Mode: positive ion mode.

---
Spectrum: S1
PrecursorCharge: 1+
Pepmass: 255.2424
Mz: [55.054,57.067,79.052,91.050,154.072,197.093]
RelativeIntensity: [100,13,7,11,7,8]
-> By mass alone: 55.054 C4H7+. Ranked ion formulas (unconfirmed): C15H31N2O+ (score 0.19, explains 35%). tR 143 s.

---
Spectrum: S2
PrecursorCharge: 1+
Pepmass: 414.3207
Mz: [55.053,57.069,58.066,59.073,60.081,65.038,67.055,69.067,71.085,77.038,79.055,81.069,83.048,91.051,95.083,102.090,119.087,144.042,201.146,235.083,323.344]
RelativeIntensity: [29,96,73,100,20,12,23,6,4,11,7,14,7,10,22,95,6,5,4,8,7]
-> Ranked ion formulas (unconfirmed): C23H44NO5+ (score 0.72, explains 83%). If right, neutral C23H43NO5, [M+H]+. Assuming C23H44NO5+: main product ions: 201.146 C11H21O3+, 119.087 C9H11+, 102.090 C5H12NO+, 83.048 C5H7O+, 81.069 C6H9+, 79.055 C6H7+, 77.038 C6H5+, 71.085 C5H11+, 67.055 C5H7+, 65.038 C5H5+, 60.081 C3H10N+, 58.066 C3H8N+, 57.069 C4H9+, 55.053 C4H7+. tR 137 s.

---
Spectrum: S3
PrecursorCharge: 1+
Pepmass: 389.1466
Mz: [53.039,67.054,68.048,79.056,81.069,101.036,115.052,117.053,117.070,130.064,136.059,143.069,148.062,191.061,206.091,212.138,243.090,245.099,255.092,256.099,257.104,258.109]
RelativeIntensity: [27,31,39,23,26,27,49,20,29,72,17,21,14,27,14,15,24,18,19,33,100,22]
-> Losses from the precursor: C5H8O4 to 257.104, C6H10O4 to 243.090. By mass alone: 117.053 C5H9O3+, 53.039 C4H5+. tR 88 s.

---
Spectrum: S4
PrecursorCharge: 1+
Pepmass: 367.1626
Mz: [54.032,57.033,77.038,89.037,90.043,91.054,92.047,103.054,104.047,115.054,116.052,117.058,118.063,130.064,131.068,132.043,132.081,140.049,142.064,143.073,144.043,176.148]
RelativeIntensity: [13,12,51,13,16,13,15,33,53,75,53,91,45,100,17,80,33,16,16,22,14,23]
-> By mass alone: 132.081 C9H10N+, 103.054 C8H7+, 57.033 C3H5O+. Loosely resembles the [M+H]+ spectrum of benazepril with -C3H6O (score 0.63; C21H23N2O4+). tR 89 s.

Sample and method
Organism or sample type: Antarctic bacteria
MS platform: Agilent QTOF
Preparation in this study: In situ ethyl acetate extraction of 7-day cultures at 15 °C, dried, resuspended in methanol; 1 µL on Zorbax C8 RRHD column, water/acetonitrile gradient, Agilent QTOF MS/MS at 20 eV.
Medium: M1
Study: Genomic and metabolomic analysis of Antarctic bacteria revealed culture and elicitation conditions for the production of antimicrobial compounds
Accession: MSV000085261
